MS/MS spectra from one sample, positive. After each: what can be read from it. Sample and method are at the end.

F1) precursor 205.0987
115.054/33 [C9H7+ (loss of C2H6N2O2)]  117.059/44  118.064/100 [C8H8N+ (loss of C3H5NO2)]  130.070/14  142.064/38 [C10H8N+ (loss of CH5NO2)]  143.072/84  144.080/73 [C10H10N+ (loss of CH3NO2)]  146.061/85 [C9H8NO+ (loss of C2H5NO)]  159.092/36 [C10H11N2+ tryptophan immonium]  188.071/15 [C11H10NO2+ (loss of NH3)]
Assignment: [M+H]+ of C11H12N2O2, probably Tryptophan, NC(Cc1c[nH]c2ccccc12)C(=O)O. Confidence 0.70. tR 97 s.
Structure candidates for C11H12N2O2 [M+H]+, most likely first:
- Tryptophan, NC(Cc1c[nH]c2ccccc12)C(=O)O (0.70)
- other (0.30)

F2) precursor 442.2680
70.065/5 [C4H8N+]  86.098/10 [C5H12N+]  133.059/8  173.134/7 [C13H17+]  185.166/13 [C10H21N2O+]  213.092/21 [C14H13O2+]  230.114/100 [C9H16N3O4+]  231.111/7  233.070/7  244.130/16 [C10H18N3O4+]
Assignment: Likely formula C20H35N5O6 ([M+H]+, ion C20H36N5O6+). Confidence 0.83. tR 103 s.
Structure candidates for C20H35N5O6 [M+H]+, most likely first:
- CCC(C)C(N)C(=O)NC(C(=O)N1CCCC1C(=O)NC(CC(N)=O)C(=O)O)C(C)C (in silico) (0.06)
- CC(C)CC(N)C(=O)NC(C(=O)N1CCCC1C(=O)NC(CC(N)=O)C(=O)O)C(C)C (in silico) (0.04)
- other (0.90)

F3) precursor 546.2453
119.086/14 [C9H11+]  157.095/36  185.091/31 [C8H13N2O3+]  187.107/46 [C8H15N2O3+]  215.136/18  230.115/15  235.093/33 [C8H15N2O6+]  332.145/100  333.148/23  334.173/14
Assignment: Likely formula C22H35N5O11 ([M+H]+, ion C22H36N5O11+). A better scan would help confirm this. Confidence 0.90. tR 103 s.
Structure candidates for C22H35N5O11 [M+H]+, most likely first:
- CC(C)C(NC(=O)C(N)CC(=O)O)C(=O)N1CCCC1C(=O)NC(CO)C(=O)NC(CCC(=O)O)C(=O)O (in silico) (0.17)
- other (0.83)

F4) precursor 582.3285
129.102/74 [C6H13N2O+]  215.139/100 [C10H19N2O3+]  216.137/15  240.132/53  343.237/14  351.174/26  368.186/12  465.234/15 [C22H33N4O7+]  565.305/11  582.327/51 [precursor]
Assignment: Likely formula C26H43N7O8 ([M+H]+, ion C26H44N7O8+). A better scan would help confirm this. Confidence 0.89. tR 105 s.

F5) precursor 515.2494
153.065/16 [C7H9N2O2+]  155.079/38  186.124/33 [C8H16N3O2+]  213.085/15  215.137/14  243.084/14  259.091/16  300.152/12  302.133/100  303.143/15
Assignment: Likely formula C21H34N6O9 ([M+H]+, ion C21H35N6O9+). A better scan would help confirm this. Confidence 0.87. tR 105 s.
Structure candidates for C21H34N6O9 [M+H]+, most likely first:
- CC(C)C(NC(=O)C(N)CC(N)=O)C(=O)N1CCCC1C(=O)NCC(=O)NC(CCC(=O)O)C(=O)O (in silico) (0.17)
- other (0.83)

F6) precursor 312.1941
70.067/50 [C4H8N+]  116.073/22  170.140/11  185.053/18  213.124/100 [C10H17N2O3+ (loss of C5H9NO)]  214.127/22  214.987/10  229.119/9 [C10H17N2O4+ (loss of C5H9N)]  263.097/9  278.909/9
Assignment: [M+H]+ of C15H25N3O4; a weak lead is Val-pro-pro, CC(C)C(N)C(=O)N1CCCC1C(=O)N1CCCC1C(=O)O or something close to it. Confidence 0.52. tR 107 s.
Structure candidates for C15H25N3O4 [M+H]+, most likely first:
- Val-pro-pro, CC(C)C(N)C(=O)N1CCCC1C(=O)N1CCCC1C(=O)O (0.52)
- other (0.48)

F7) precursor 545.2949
195.078/13  197.131/13 [C15H17+]  199.108/12 [C9H15N2O3+]  202.114/14  203.070/16 [C12H11O3+]  213.086/24  215.143/43 [C15H19O+]  230.115/100  316.193/15  331.155/21 [C8H23N6O8+]
Assignment: Likely formula C23H40N6O9 ([M+H]+, ion C23H41N6O9+). A better scan would help confirm this. Confidence 0.91. tR 111 s.

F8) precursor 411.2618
70.065/8 [C4H8N+]  116.074/11  130.047/8  147.078/26 [C5H11N2O3+]  171.155/13  199.141/10  213.125/100 [C10H17N2O3+]  214.118/13 [C9H16N3O3+]  227.110/9  244.130/34 [C10H18N3O4+]
Assignment: [M+H]+ of C20H34N4O5; a weak lead is CC(C)C(N)C(=O)NC(C(=O)N1CCCC1C(=O)N1CCCC1C(=O)O)C(C)C or something close to it. Confidence 0.68. tR 114 s.
Structure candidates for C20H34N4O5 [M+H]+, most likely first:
- CC(C)C(N)C(=O)NC(C(=O)N1CCCC1C(=O)N1CCCC1C(=O)O)C(C)C (0.68)
- other (0.32)

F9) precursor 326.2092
70.065/19 [C4H8N+]  84.085/9  86.100/12  147.115/8 [C11H15+]  173.045/8  183.047/10  183.147/22 [C10H19N2O+]  213.124/100 [C10H17N2O3+]  214.119/9 [C9H16N3O3+]  223.119/8
Assignment: Best ion formula, uncertain: C16H28N3O4+. Confidence 0.58. tR 116 s.
Structure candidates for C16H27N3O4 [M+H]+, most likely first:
- Ile-Pro-Pro, CCC(C)C(N)C(=O)N1CCCC1C(=O)N1CCCC1C(=O)O (0.38)
- Leu-Pro-Pro, CC(C)CC(N)C(=O)N1CCCC1C(=O)N1CCCC1C(=O)O (0.14)
- other (0.48)

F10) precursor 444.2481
147.077/25 [C5H11N2O3+]  173.125/15  183.120/6  185.169/5  215.144/6 [C15H19O+]  227.101/14  230.110/9  244.129/100 [C10H18N3O4+]  245.124/16 [C9H17N4O4+]  335.094/6
Assignment: Likely formula C19H33N5O7 ([M+H]+, ion C19H34N5O7+). A better scan would help confirm this. Confidence 0.74. tR 116 s.
Structure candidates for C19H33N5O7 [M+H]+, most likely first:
- CC(C)C(NC(=O)C(N)C(C)O)C(=O)N1CCCC1C(=O)NC(CCC(N)=O)C(=O)O (in silico) (0.06)
- CCC(C)C(NC(=O)C(N)CO)C(=O)N1CCCC1C(=O)NC(CCC(N)=O)C(=O)O (in silico) (0.04)
- other (0.90)

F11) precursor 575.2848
120.081/31 [C8H10N+]  213.127/16 [C15H17O+]  217.133/100 [C13H17N2O+]  226.124/16 [C15H16NO+]  234.110/20  245.131/42  331.160/39  428.211/68  429.217/15  470.221/15
Assignment: [M+H]+ of C27H38N6O8; a weak lead is NC(=O)CCC(NC(=O)C1CCCN1C(=O)C1CCCN1C(=O)C(N)Cc1ccccc1)C(=O)NC(CO)C(=O)O or something close to it. A better scan would help confirm this. Confidence 0.57. tR 118 s.
Structure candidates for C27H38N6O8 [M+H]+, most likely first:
- NC(=O)CCC(NC(=O)C1CCCN1C(=O)C1CCCN1C(=O)C(N)Cc1ccccc1)C(=O)NC(CO)C(=O)O (0.57)
- other (0.43)

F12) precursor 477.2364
151.066/31  157.097/16 [C7H13N2O2+]  167.077/13  168.068/20  214.059/40  229.153/100 [C11H21N2O3+]  230.156/10  249.094/11  263.066/14 [C4H15N4O7S+]  378.126/22
Assignment: Likely formula C20H36N4O7S ([M+H]+, ion C20H37N4O7S+). A better scan would help confirm this. Confidence 0.78. tR 120 s.
Structure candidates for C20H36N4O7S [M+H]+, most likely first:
- CCC(C)C(NC(=O)C1CCCN1C(=O)C(CCS(C)=O)NC(=O)C(N)C(C)O)C(=O)O (in silico) (0.07)
- CC(C)CC(NC(=O)C1CCCN1C(=O)C(CCS(C)=O)NC(=O)C(N)C(C)O)C(=O)O (in silico) (0.03)
- other (0.90)

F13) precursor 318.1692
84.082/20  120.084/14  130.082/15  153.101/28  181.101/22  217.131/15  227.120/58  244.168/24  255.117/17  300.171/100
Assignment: Best ion formula, uncertain: C18H24NO4+. A better scan would help confirm this. Much of the strong signal is not assigned to this ion. tR 122 s.

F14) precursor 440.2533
167.081/39 [C8H11N2O2+]  171.072/21  183.150/34 [C10H19N2O+]  196.062/43  211.147/22 [C16H19+]  212.104/100 [C9H14N3O3+]  213.093/21 [C14H13O2+]  229.154/27 [C11H21N2O3+]  230.114/27 [C9H16N3O4+]  327.167/29
Assignment: Likely formula C20H33N5O6 ([M+H]+, ion C20H34N5O6+). A better scan would help confirm this. Confidence 0.91. tR 122 s.
Structure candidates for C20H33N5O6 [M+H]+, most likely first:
- CCC(C)C(N)C(=O)N1CCCC1C(=O)NC(CC(N)=O)C(=O)N1CCCC1C(=O)O (in silico) (0.06)
- CC(C)CC(N)C(=O)N1CCCC1C(=O)NC(CC(N)=O)C(=O)N1CCCC1C(=O)O (in silico) (0.05)
- other (0.89)

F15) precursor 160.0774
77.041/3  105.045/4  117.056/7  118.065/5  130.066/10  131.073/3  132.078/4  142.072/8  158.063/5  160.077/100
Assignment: Best ion formula, uncertain: C10H10NO+. A better scan would help confirm this. tR 124 s.

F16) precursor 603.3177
147.078/11  169.131/7  197.129/13 [C10H17N2O2+]  227.101/6  233.132/6 [C18H17+]  244.130/100 [C10H18N3O4+]  245.132/8  342.182/5 [C19H24N3O3+]  407.194/6  603.314/6 [precursor]
Assignment: [M+H]+ of C29H42N6O8; probably CC(C)C(N)C(=O)N1CCCC1C(=O)NC(Cc1ccc(O)cc1)C(=O)N1CCCC1C(=O)NC(CCC(N)=O)C(=O)O or a near isomer. Class: Polypeptides. A better scan would help confirm this. Confidence 0.73. tR 124 s.
Structure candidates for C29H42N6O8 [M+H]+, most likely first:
- CC(C)C(N)C(=O)N1CCCC1C(=O)NC(Cc1ccc(O)cc1)C(=O)N1CCCC1C(=O)NC(CCC(N)=O)C(=O)O (0.73)
- other (0.27)

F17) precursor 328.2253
70.069/7  169.133/18 [C9H17N2O+]  181.097/6 [C9H13N2O2+]  183.146/9  213.126/9 [C15H17O+]  215.140/40 [C10H19N2O3+]  229.155/100 [C11H21N2O3+ (loss of C5H9NO)]  230.160/13  276.170/7 [C15H22N3O2+ (loss of CH8O2)]  298.146/7
Assignment: Best ion formula, uncertain: C16H30N3O4+. Confidence 0.58. tR 128 s.
Structure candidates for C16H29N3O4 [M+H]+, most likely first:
- CCC(C)C(NC(=O)C1CCCN1C(=O)C(N)C(C)C)C(=O)O (0.21)
- Diprotin B, CC(C)CC(NC(=O)C1CCCN1C(=O)C(N)C(C)C)C(=O)O (0.17)
- Ile-Pro-Val, CCC(C)C(N)C(=O)N1CCCC1C(=O)NC(C(=O)O)C(C)C (0.07)
- other (0.55)

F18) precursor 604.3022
136.077/26 [C8H10NO+]  169.133/29 [C9H17N2O+]  197.130/27 [C10H17N2O2+]  227.105/44  233.130/48  261.123/100 [C14H17N2O3+]  326.172/72  327.173/24  360.196/21  489.235/45 [C24H33N4O7+]
Assignment: [M+H]+ of C29H41N5O9; probably beta-casochemotide-1, CC(C)C(NC(=O)C1CCCN1C(=O)C(N)Cc1ccc(O)cc1)C(=O)NC(CCC(=O)O)C(=O)N1CCCC1C(=O)O or a near isomer. Confidence 0.73. tR 135 s.
Structure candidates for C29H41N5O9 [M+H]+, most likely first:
- beta-casochemotide-1, CC(C)C(NC(=O)C1CCCN1C(=O)C(N)Cc1ccc(O)cc1)C(=O)NC(CCC(=O)O)C(=O)N1CCCC1C(=O)O (0.73)
- other (0.27)

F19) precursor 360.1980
70.068/7  104.055/16  120.083/5 [C5H14NS+]  181.100/4  183.150/8 [C10H19N2O+]  217.129/7  229.155/100 [C11H21N2O3+]  230.160/15  231.160/7  263.147/14
Assignment: Best ion formula, uncertain: C16H30N3O4S+. A better scan would help confirm this. Confidence 0.63. tR 136 s.
Structure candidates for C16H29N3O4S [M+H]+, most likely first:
- Met-Pro-Ile, CCC(C)C(NC(=O)C1CCCN1C(=O)C(N)CCSC)C(=O)O (0.17)
- CSCCC(N)C(=O)N1CCC(C(=O)NC(C(=O)O)C(C)C)CC1 (0.08)
- Met-Pro-Leu, CSCCC(N)C(=O)N1CCCC1C(=O)NC(CC(C)C)C(=O)O (0.06)
- Ile-Pro-Met, CCC(C)C(N)C(=O)N1CCCC1C(=O)NC(CCSC)C(=O)O (0.03)
- other (0.66)

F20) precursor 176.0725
92.049/5 [C6H6N+ (loss of C4H4O2)]  116.055/4  121.049/4  130.068/24  131.073/6  134.060/8 [C8H8NO+ (loss of C2H2O)]  158.061/6 [C10H8NO+ (loss of H2O)]  159.070/100  160.073/14  176.071/14 [precursor]
Assignment: Likely formula C10H9NO2 ([M+H]+, ion C10H10NO2+). A better scan would help confirm this. Confidence 0.84. tR 137 s.
Structure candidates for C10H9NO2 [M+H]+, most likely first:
- Cc1cc(O)c2ccccc2[n+]1[O-] (in silico) (0.14)
- other (0.86)

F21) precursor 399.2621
70.067/28  143.119/13 [C7H15N2O+]  156.077/12 [C6H10N3O2+]  183.145/10  195.043/8 [C13H7O2+]  214.119/10 [C9H16N3O3+]  224.139/8 [C11H18N3O2+]  229.154/100 [C11H21N2O3+]  230.157/25  368.097/8
Assignment: Best ion formula, uncertain: C19H35N4O5+. Confidence 0.63. tR 137 s.
Structure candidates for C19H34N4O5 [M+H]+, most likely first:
- CCC(C)C(NC(=O)C1CCCN1C(=O)C(NC(=O)C(C)N)C(C)C)C(=O)O (0.14)
- CCC(C)C(NC(=O)C1CCCN1C(=O)C(NC(=O)CN)C(C)CC)C(=O)O (in silico) (0.03)
- other (0.83)

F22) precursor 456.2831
115.089/22  197.128/65 [C10H17N2O2+]  198.122/30 [C9H16N3O2+]  226.120/100 [C10H16N3O3+]  242.152/79  243.134/45 [C11H19N2O4+]  244.133/22 [C15H18NO2+]  260.159/65 [C11H22N3O4+]  340.187/32 [C16H26N3O5+]  357.216/71
Assignment: Best ion formula, uncertain: C21H38N5O6+. A better scan would help confirm this. Confidence 0.64. tR 141 s.

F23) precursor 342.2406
70.069/12  86.098/7  183.149/12 [C10H19N2O+]  196.107/6 [C9H14N3O2+]  205.101/11  211.153/6  227.083/6  229.155/100 [C11H21N2O3+]  230.165/10 [C14H20N3+]  268.111/6
Assignment: [M+H]+ of C17H31N3O4; a weak lead is diprotin A, CCC(C)C(N)C(=O)N1CCCC1C(=O)NC(C(=O)O)C(C)CC or something close to it. Class: Carboxylic acids and derivatives. Confidence 0.58. tR 141 s.
Structure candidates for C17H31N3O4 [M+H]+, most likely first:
- diprotin A, CCC(C)C(N)C(=O)N1CCCC1C(=O)NC(C(=O)O)C(C)CC (0.35)
- Leu-Pro-Ile, CCC(C)C(NC(=O)C1CCCN1C(=O)C(N)CC(C)C)C(=O)O (0.05)
- Ile-Pro-Leu, CCC(C)C(N)C(=O)N1CCCC1C(=O)NC(CC(C)C)C(=O)O (0.04)
- other (0.56)

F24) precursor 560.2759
120.083/7  141.101/12 [C7H13N2O+]  169.098/30 [C8H13N2O2+]  217.132/9 [C13H17N2O+]  245.115/100  246.119/12  298.157/4  316.168/6  360.196/5  392.182/6
Assignment: [M+H]+ of C27H37N5O8; probably CC(N)C(=O)N1CCCC1C(=O)NC(Cc1ccccc1)C(=O)N1CCCC1C(=O)NC(CCC(=O)O)C(=O)O or a near isomer. Confidence 0.75. tR 143 s.
Structure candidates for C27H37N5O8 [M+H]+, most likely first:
- CC(N)C(=O)N1CCCC1C(=O)NC(Cc1ccccc1)C(=O)N1CCCC1C(=O)NC(CCC(=O)O)C(=O)O (0.75)
- other (0.25)

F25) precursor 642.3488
115.089/15  198.123/23 [C9H16N3O2+]  226.121/100  227.122/15  229.127/13  247.128/15  355.162/42  415.230/14  472.238/76  473.241/23
Assignment: Best ion formula, uncertain: C28H48N7O10+. A better scan would help confirm this. Confidence 0.74. tR 143 s.

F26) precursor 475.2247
104.056/10  119.051/8 [C5H11OS+]  171.079/48  183.152/12  219.080/25  229.155/100 [C11H21N2O3+]  230.160/23  317.082/8  326.285/8  391.182/9
Assignment: Likely formula C20H34N4O7S ([M+H]+, ion C20H35N4O7S+). A better scan would help confirm this. Confidence 0.87. tR 147 s.

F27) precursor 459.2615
70.066/15 [C4H8N+]  169.135/61 [C9H17N2O+]  185.096/6 [C13H13O+]  195.117/7 [C15H15+]  197.138/10 [C9H17N4O+]  229.153/6 [C11H21N2O3+]  263.141/100  264.139/22 [C18H18NO+]  360.194/81 [C19H26N3O4+ (loss of C5H9NO)]  361.191/22
Assignment: Likely formula C24H34N4O5 ([M+H]+, ion C24H35N4O5+). Confidence 0.71. tR 147 s.
Structure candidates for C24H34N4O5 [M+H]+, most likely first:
- CC(C)C(N)C(=O)N1CCCC1C(=O)N1CCCC1C(=O)NC(Cc1ccccc1)C(=O)O (in silico) (0.11)
- other (0.89)

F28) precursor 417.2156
116.073/13  127.087/44 [C6H11N2O+]  128.096/11  155.082/100 [C7H11N2O2+]  201.119/10  217.136/14 [C13H17N2O+]  263.142/9  284.139/9 [C16H18N3O2+]  302.158/12  358.149/9
Assignment: Best ion formula, uncertain: C21H29N4O5+. A better scan would help confirm this. Confidence 0.84. tR 149 s.
Structure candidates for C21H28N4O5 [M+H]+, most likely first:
- NC(Cc1ccccc1)C(=O)N1CCCC1C(=O)NCC(=O)N1CCCC1C(=O)O (0.11)
- NCC(=O)N1CCCC1C(=O)NC(Cc1ccccc1)C(=O)N1CCCC1C(=O)O (in silico) (0.04)
- other (0.85)

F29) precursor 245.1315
105.039/8  120.082/100 [C8H10N+]  121.087/9  125.079/11  153.061/18  154.074/92  172.113/31 [C12H14N+ (loss of C2H3NO2)]  205.140/8  217.128/7  218.130/11
Assignment: Best ion formula, uncertain: C14H17N2O2+. A better scan would help confirm this. Confidence 0.74. tR 151 s.
Structure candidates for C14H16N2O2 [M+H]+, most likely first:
- cyclo(L-Phe-D-Pro), O=C1NC(Cc2ccccc2)C(=O)N2CCCC12 (0.18)
- other (0.82)

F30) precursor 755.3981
184.107/25 [C8H14N3O2+]  212.103/82 [C9H14N3O3+]  229.156/100 [C11H21N2O3+]  230.153/13 [C15H20NO+]  267.136/12  309.145/21  343.200/12  440.249/92  441.249/20  511.226/11
Assignment: Likely formula C33H54N8O12 ([M+H]+, ion C33H55N8O12+). Confidence 0.87. tR 152 s.

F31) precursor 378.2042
150.052/37  157.060/32 [C6H9N2O3+]  167.082/63 [C8H11N2O2+]  175.069/38  195.076/43 [C9H11N2O3+]  203.069/53 [C12H11O3+]  212.103/93 [C9H14N3O3+]  229.154/100 [C11H21N2O3+]  239.136/34 [C12H19N2O3+]  309.141/58
Assignment: Best ion formula, uncertain: C19H28N3O5+. A better scan would help confirm this. Confidence 0.76. tR 153 s.

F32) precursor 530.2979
120.083/16  127.085/18 [C6H11N2O+]  155.078/50  217.130/14 [C8H17N4O3+]  229.155/100 [C11H21N2O3+]  245.124/15 [C9H17N4O4+]  274.150/18 [C10H20N5O4+]  286.178/16  302.155/14  383.230/14
Assignment: [M+H]+ of C27H39N5O6; a weak lead is CCC(C)C(NC(=O)C1CCCN1C(=O)CNC(=O)C1CCCN1C(=O)C(N)Cc1ccccc1)C(=O)O or something close to it. Class: Polypeptides. A better scan would help confirm this. Confidence 0.51. tR 154 s.
Structure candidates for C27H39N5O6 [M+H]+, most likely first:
- CCC(C)C(NC(=O)C1CCCN1C(=O)CNC(=O)C1CCCN1C(=O)C(N)Cc1ccccc1)C(=O)O (0.29)
- CC(C)CC(NC(=O)C1CCCN1C(=O)CNC(=O)C1CCCN1C(=O)C(N)Cc1ccccc1)C(=O)O (in silico) (0.07)
- CCC(C)C(NC(=O)C1CCCN1C(=O)C(Cc1ccccc1)NC(=O)C1CCCN1C(=O)CN)C(=O)O (0.03)
- other (0.61)

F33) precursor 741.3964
155.081/32 [C7H11N2O2+]  183.151/36 [C10H19N2O+]  217.132/33  230.112/100  245.132/24  337.231/44  365.218/53  484.288/47  512.283/50  741.393/55 [precursor]
Assignment: [M+H]+ of C36H52N8O9; a weak lead is CCC(C)C(NC(=O)C1CCCN1C(=O)CNC(=O)C1CCCN1C(=O)C(N)Cc1ccccc1)C(=O)N1CCCC1C(=O)NC(CC(N)=O)C(=O)O or something close to it. Confidence 0.62. tR 154 s.
Structure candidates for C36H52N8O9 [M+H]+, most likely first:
- CCC(C)C(NC(=O)C1CCCN1C(=O)CNC(=O)C1CCCN1C(=O)C(N)Cc1ccccc1)C(=O)N1CCCC1C(=O)NC(CC(N)=O)C(=O)O (0.62)
- CC(C)CC(NC(=O)C1CCCN1C(=O)CNC(=O)C1CCCN1C(=O)C(N)Cc1ccccc1)C(=O)N1CCCC1C(=O)NC(CC(N)=O)C(=O)O (in silico) (0.03)
- other (0.35)

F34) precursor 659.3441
169.097/28 [C8H13N2O2+]  199.106/15  227.102/25  229.126/11  245.115/12  247.130/9  316.168/8  344.182/100  345.189/16  491.251/12
Assignment: Best ion formula, uncertain: C32H47N6O9+. A better scan would help confirm this. Confidence 0.72. tR 158 s.
Structure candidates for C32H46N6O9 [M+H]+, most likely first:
- CC(N)C(=O)N1CCCC1C(=O)NC(Cc1ccccc1)C(=O)N1CCCC1C(=O)NC(CCC(=O)O)C(=O)NC(C(=O)O)C(C)C (in silico) (0.15)
- other (0.85)

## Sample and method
Source: Pseudomonas aeruginosa
MS platform: microTOF LC
This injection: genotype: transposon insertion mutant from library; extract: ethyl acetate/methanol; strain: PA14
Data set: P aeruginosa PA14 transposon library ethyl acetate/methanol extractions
